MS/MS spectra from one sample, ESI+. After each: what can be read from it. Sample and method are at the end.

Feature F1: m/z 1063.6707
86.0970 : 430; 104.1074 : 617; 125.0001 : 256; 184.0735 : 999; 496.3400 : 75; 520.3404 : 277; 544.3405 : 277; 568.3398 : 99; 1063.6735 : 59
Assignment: Small ions: 104.1074 C5H14NO+, 86.0970 C5H12N+. Retention 2.9 min.

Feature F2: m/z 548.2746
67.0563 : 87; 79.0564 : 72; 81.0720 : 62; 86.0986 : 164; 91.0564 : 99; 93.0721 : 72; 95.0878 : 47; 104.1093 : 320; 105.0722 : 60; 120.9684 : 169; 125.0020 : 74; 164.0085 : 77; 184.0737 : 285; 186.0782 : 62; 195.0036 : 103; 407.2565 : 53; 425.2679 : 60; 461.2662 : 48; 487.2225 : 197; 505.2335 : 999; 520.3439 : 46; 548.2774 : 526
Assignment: Ion formula probably C27H44NNaO7P+. Estimated probability 0.82. Retention 2.9 min.
Peaks: 120.9684 C2H2O4P+ | 164.0085 C2H8NNaO4P+ | 195.0036 C3H9NaO6P+ | 487.2225 C25H37NaO6P+ | 505.2335 C25H39NaO7P+ | 548.2774 C27H44NNaO7P+ precursor

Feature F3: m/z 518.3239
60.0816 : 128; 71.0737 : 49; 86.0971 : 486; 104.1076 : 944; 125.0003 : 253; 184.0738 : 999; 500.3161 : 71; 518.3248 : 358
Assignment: Ion formula probably C24H50NNaO7P+. Likely class: Glycerophospholipids. Another ion of the same compound would help confirm this. Estimated probability 0.90. Retention 2.8 min.
Peaks: 60.0816 C3H10N+ | 86.0971 C5H12N+ | 104.1076 C5H14NO+ | 500.3161 C24H48NNaO6P+ | 518.3248 C24H50NNaO7P+ precursor

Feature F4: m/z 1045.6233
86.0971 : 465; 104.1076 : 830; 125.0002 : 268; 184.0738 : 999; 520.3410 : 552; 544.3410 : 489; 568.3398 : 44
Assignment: Small ions: 104.1076 C5H14NO+, 86.0971 C5H12N+. Retention 2.9 min.

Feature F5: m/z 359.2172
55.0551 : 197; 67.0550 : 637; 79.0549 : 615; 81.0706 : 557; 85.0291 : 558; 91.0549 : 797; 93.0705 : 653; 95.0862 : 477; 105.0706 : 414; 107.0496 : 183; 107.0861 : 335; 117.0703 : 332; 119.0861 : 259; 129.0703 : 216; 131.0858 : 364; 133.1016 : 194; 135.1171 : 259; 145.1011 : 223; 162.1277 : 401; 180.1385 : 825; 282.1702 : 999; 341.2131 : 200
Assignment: Ion formula probably C17H31N2O6+. A better scan would help confirm this. Estimated probability 0.73. Retention 2.8 min.
Peaks: 55.0551 C4H7+ | 67.0550 C5H7+ | 79.0549 C6H7+ | 81.0706 C6H9+ | 85.0291 C4H5O2+ | 91.0549 C7H7+ | 93.0705 C7H9+ | 95.0862 C7H11+ | 105.0706 C8H9+ | 107.0496 C7H7O+ | 107.0861 C8H11+ | 117.0703 C9H9+ | 119.0861 C9H11+ | 129.0703 C10H9+ | 131.0858 C10H11+ | 133.1016 C10H13+ | 135.1171 C10H15+ | 145.1011 C11H13+ | 162.1277 C11H16N+ | 180.1385 C11H18NO+ | 282.1702 C15H24NO4+

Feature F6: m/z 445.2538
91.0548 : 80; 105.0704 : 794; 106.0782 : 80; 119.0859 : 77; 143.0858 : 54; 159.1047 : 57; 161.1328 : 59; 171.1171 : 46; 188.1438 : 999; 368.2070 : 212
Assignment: Tentative formulas, best first: C21H37N2O8+ (score 0.30, explains 100%). Small ions: 161.1328 C12H17+, 143.0858 C11H11+, 119.0859 C9H11+, 105.0704 C8H9+, 91.0548 C7H7+. Retention 2.8 min.

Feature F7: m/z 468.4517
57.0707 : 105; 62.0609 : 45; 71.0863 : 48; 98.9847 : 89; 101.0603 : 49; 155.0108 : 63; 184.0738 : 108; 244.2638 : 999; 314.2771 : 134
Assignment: Tentative formulas, best first: C28H58N3O2+ (score 0.18, explains 68%). Small ions: 57.0707 C4H9+. Retention 2.8 min.

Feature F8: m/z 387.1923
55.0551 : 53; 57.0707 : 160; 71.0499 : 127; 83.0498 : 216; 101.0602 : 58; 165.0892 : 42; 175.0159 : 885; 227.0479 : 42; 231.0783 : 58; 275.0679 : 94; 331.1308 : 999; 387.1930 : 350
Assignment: Ion formula probably C21H27N2O5+. Estimated probability 0.75. Retention 2.9 min.
Peaks: 55.0551 C4H7+ | 57.0707 C4H9+ | 71.0499 C4H7O+ | 83.0498 C5H7O+ | 101.0602 C5H9O2+ | 231.0783 C12H11N2O3+ | 275.0679 C13H11N2O5+ | 331.1308 C17H19N2O5+ | 387.1930 C21H27N2O5+ precursor

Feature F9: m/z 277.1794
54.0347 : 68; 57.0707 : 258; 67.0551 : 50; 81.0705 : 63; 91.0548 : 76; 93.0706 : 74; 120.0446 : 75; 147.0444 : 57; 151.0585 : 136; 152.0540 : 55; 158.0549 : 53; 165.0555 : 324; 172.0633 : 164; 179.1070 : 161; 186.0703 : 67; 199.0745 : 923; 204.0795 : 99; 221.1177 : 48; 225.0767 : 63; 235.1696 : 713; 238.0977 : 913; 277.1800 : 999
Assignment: Ion formula probably C17H25O3+. Retention 2.8 min.

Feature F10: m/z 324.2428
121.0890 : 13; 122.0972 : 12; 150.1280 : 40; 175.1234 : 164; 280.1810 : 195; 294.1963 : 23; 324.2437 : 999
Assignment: Likely 4-[4-(diethylamino)benzenecarboximidoyl]-N,N-diethylaniline, CCN(CC)c1ccc(C(=N)c2ccc(N(CC)CC)cc2)cc1 (C21H29N3, [M+H]+). Likely class: Benzene and substituted derivatives. Estimated probability 0.72. Retention 2.7 min.
Peaks: 122.0972 C8H12N+ | 150.1280 C10H16N+ | 175.1234 C11H15N2+ | 280.1810 C18H22N3+ | 324.2437 C21H30N3+ precursor
Structure candidates for C21H29N3 [M+H]+, most likely first: 4-[4-(diethylamino)benzenecarboximidoyl]-N,N-diethylaniline, CCN(CC)c1ccc(C(=N)c2ccc(N(CC)CC)cc2)cc1 (0.72) | 4-[[4-(diethylamino)phenyl]iminomethyl]-N,N-diethylaniline, CCN(CC)c1ccc(C=Nc2ccc(N(CC)CC)cc2)cc1 (0.03) | something else (0.25)

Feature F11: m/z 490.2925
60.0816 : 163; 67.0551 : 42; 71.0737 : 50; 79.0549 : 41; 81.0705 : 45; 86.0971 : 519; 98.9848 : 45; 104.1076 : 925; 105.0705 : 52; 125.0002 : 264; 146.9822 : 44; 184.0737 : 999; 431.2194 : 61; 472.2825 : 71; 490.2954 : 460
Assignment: Probably LPC 16:3, C24H44NO7P, as [M+H]+. Estimated probability 0.82. Retention 2.8 min.
Peaks: 60.0816 C3H10N+ | 67.0551 C5H7+ | 79.0549 C6H7+ | 81.0705 C6H9+ | 86.0971 C5H12N+ | 98.9848 H4O4P+ | 104.1076 C5H14NO+ | 105.0705 C8H9+ | 125.0002 C2H6O4P+ | 184.0737 C5H15NO4P+ | 431.2194 C21H36O7P+ | 472.2825 C24H43NO6P+ | 490.2954 C24H45NO7P+ precursor

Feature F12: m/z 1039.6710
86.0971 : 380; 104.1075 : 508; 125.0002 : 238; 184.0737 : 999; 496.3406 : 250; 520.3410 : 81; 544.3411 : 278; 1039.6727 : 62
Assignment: Ion formula probably C52H101N2O14P2+. Estimated probability 0.80. Retention 2.9 min.
Peaks: 86.0971 C5H12N+ | 104.1075 C5H14NO+ | 125.0002 C2H6O4P+ | 184.0737 C5H15NO4P+ | 1039.6727 C52H101N2O14P2+ precursor

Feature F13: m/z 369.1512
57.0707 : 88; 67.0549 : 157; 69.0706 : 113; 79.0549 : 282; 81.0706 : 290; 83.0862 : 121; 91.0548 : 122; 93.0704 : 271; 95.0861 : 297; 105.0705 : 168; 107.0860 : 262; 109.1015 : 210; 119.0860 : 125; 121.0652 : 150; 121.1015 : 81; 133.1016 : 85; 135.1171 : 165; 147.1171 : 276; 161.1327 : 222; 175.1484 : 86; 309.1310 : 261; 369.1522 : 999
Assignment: C16H26NaO8+; most likely C16H26O8 as [M+Na]+. No structure assigned. A better scan would help confirm this. Estimated probability 0.88. Retention 2.7 min.
Peaks: 57.0707 C4H9+ | 67.0549 C5H7+ | 69.0706 C5H9+ | 79.0549 C6H7+ | 81.0706 C6H9+ | 83.0862 C6H11+ | 91.0548 C7H7+ | 93.0704 C7H9+ | 95.0861 C7H11+ | 105.0705 C8H9+ | 107.0860 C8H11+ | 109.1015 C8H13+ | 119.0860 C9H11+ | 121.0652 C8H9O+ | 121.1015 C9H13+ | 133.1016 C10H13+ | 135.1171 C10H15+ | 147.1171 C11H15+ | 161.1327 C12H17+ | 175.1484 C13H19+ | 309.1310 C14H22NaO6+ | 369.1522 C16H26NaO8+ precursor
Structure candidates for C16H26O8 [M+Na]+, most likely first: 3,6,8-triacetyloxyoctyl acetate, CC(=O)OCCC(CCC(CCOC(C)=O)OC(C)=O)OC(C)=O (0.12) | 2,7,8-triacetyloxyoctyl acetate, CC(=O)OCC(CCCCC(COC(C)=O)OC(C)=O)OC(C)=O (0.07) | (3,5,6-triacetyloxy-2-methylheptyl) acetate, CC(=O)OCC(C)C(CC(OC(C)=O)C(C)OC(C)=O)OC(C)=O (0.06) | [6-acetyloxy-2,5-bis(acetyloxymethyl)hexyl] acetate, CC(=O)OCC(CCC(COC(C)=O)COC(C)=O)COC(C)=O (0.05) | something else (0.70)

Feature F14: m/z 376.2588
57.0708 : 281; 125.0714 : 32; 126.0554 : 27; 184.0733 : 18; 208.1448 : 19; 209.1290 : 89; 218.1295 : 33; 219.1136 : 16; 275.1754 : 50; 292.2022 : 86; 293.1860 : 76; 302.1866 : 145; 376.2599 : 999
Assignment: Likely CC(C)(C)C(=O)Nc1cc(NC(=O)C(C)(C)C)cc(NC(=O)C(C)(C)C)c1 (C21H33N3O3, [M+H]+). Likely class: Benzene and substituted derivatives. Estimated probability 0.75. Retention 2.8 min.
Peaks: 57.0708 C4H9+ | 125.0714 C6H9N2O+ | 126.0554 C6H8NO2+ | 184.0733 C7H10N3O3+ | 208.1448 C11H18N3O+ | 209.1290 C11H17N2O2+ | 218.1295 C12H16N3O+ | 219.1136 C12H15N2O2+ | 275.1754 C16H23N2O2+ | 292.2022 C16H26N3O2+ | 293.1860 C16H25N2O3+ | 302.1866 C17H24N3O2+ | 376.2599 C21H34N3O3+ precursor
Structure candidates for C21H33N3O3 [M+H]+, most likely first: CC(C)(C)C(=O)Nc1cc(NC(=O)C(C)(C)C)cc(NC(=O)C(C)(C)C)c1 (0.75) | something else (0.25)

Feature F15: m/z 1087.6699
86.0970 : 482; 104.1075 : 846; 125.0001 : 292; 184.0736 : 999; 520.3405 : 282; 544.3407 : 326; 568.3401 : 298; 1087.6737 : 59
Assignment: Ion formula probably C56H101N2O14P2+. Estimated probability 0.59. Retention 2.9 min.
Peaks: 86.0970 C5H12N+ | 104.1075 C5H14NO+ | 125.0001 C2H6O4P+ | 184.0736 C5H15NO4P+ | 1087.6737 C56H101N2O14P2+ precursor

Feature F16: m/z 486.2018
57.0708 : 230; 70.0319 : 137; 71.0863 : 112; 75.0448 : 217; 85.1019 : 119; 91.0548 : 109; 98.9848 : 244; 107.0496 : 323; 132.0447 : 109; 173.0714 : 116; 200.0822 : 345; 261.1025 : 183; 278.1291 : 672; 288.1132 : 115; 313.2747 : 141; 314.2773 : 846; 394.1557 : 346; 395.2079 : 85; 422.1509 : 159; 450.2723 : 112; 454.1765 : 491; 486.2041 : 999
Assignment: C28H28N3O5+; most likely C28H27N3O5 as [M+H]+. No structure assigned. Estimated probability 0.88. Retention 2.8 min.
Peaks: 57.0708 C4H9+ | 71.0863 C5H11+ | 75.0448 C3H7O2+ | 85.1019 C6H13+ | 91.0548 C7H7+ | 107.0496 C7H7O+ | 132.0447 C8H6NO+ | 173.0714 C10H9N2O+ | 200.0822 C11H10N3O+ | 261.1025 C17H13N2O+ | 278.1291 C17H16N3O+ | 288.1132 C18H14N3O+ | 394.1557 C25H20N3O2+ | 422.1509 C26H20N3O3+ | 454.1765 C27H24N3O4+ | 486.2041 C28H28N3O5+ precursor

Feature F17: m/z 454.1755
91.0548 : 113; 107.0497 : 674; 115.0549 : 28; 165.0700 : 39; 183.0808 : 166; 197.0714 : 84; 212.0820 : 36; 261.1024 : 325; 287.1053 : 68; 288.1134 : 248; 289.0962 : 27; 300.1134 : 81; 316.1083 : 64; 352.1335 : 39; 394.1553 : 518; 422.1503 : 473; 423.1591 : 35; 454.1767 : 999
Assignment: C27H24N3O4+; most likely C27H23N3O4 as [M+H]+. No structure assigned. Estimated probability 0.82. Retention 2.8 min.
Peaks: 91.0548 C7H7+ | 107.0497 C7H7O+ | 115.0549 C9H7+ | 165.0700 C13H9+ | 183.0808 C13H11O+ | 197.0714 C12H9N2O+ | 212.0820 C12H10N3O+ | 261.1024 C17H13N2O+ | 287.1053 C15H15N2O4+ | 288.1134 C18H14N3O+ | 300.1134 C19H14N3O+ | 316.1083 C19H14N3O2+ | 352.1335 C24H18NO2+ | 394.1553 C25H20N3O2+ | 422.1503 C26H20N3O3+ | 454.1767 C27H24N3O4+ precursor
Structure candidates for C27H23N3O4 [M+H]+, most likely first: COC1(Cc2ccc(O)cc2)N=C2C(Cc3ccccc3)=NC(c3ccc(O)cc3)=CN2C1=O (in silico) (0.20) | something else (0.80)

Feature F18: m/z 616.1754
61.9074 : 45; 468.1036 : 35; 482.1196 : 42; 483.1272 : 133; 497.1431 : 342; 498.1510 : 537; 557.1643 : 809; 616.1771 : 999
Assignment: Tentative formulas, best first: C40H26NO6+ (score 0.09, explains 93%). Retention 2.8 min.

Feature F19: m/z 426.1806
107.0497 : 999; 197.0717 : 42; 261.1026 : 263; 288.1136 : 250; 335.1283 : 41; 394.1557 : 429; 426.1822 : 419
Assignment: Ion formula probably C26H24N3O3+. Estimated probability 0.66. Retention 2.8 min.
Peaks: 107.0497 C7H7O+ | 197.0717 C12H9N2O+ | 261.1026 C17H13N2O+ | 288.1136 C18H14N3O+ | 394.1557 C25H20N3O2+ | 426.1822 C26H24N3O3+ precursor
Structure candidates for C26H23N3O3 [M+H]+, most likely first: COC1(Cc2ccc(O)cc2)N=C2C=NC(c3ccccc3)=CN2C1c1ccc(O)cc1 (in silico) (0.16) | something else (0.84)

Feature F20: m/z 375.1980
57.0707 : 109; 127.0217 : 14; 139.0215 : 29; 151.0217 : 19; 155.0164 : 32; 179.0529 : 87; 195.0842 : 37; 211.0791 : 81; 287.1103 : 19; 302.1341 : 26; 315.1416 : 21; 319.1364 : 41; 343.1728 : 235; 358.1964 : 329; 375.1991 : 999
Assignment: Reads as iron adduct ion (FeC18H38NOCl+). Estimated probability 0.62. Retention 2.9 min.

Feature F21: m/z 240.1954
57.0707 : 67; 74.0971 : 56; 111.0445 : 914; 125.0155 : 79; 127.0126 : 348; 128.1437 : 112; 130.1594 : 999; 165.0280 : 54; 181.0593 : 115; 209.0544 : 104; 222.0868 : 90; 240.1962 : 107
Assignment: C14H26NO2+; most likely C14H25NO2 as [M+H]+. No structure assigned. Estimated probability 0.83. Retention 2.8 min.
Peaks: 57.0707 C4H9+ | 74.0971 C4H12N+ | 111.0445 C6H7O2+ | 128.1437 C8H18N+ | 130.1594 C8H20N+ | 240.1962 C14H26NO2+ precursor
Structure candidates for C14H25NO2 [M+H]+, most likely first: [5-[(dibutylamino)methyl]furan-2-yl]methanol, CCCCN(CCCC)Cc1ccc(CO)o1 (0.11) | something else (0.89)

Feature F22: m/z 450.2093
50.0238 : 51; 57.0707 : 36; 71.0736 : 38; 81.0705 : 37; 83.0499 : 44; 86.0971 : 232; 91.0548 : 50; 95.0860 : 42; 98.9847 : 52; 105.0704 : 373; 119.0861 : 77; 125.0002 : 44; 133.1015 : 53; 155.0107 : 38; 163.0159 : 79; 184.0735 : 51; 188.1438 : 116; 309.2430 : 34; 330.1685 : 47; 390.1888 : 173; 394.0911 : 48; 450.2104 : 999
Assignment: Tentative formulas, best first: C21H33NNaO8+ (score 0.15, explains 96%). Small ions: 133.1015 C10H13+, 119.0861 C9H11+, 105.0704 C8H9+, 95.0860 C7H11+, 91.0548 C7H7+, 86.0971 C5H12N+, 83.0499 C5H7O+, 81.0705 C6H9+, 57.0707 C4H9+. Retention 2.8 min.

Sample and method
Organism: Mus musculus
Mass spectrometer: Q Exactive Plus
Run details: health: influenza; extract: methanol-water then dichloromethane-methanol; material: lung tissue; latitude and longitude as deposited: 35.19 N, 97.44 W; method: C8 reverse phase, positive polarity, ddMS2, Q Exactive Plus; treatment: influenza A virus infection
Study: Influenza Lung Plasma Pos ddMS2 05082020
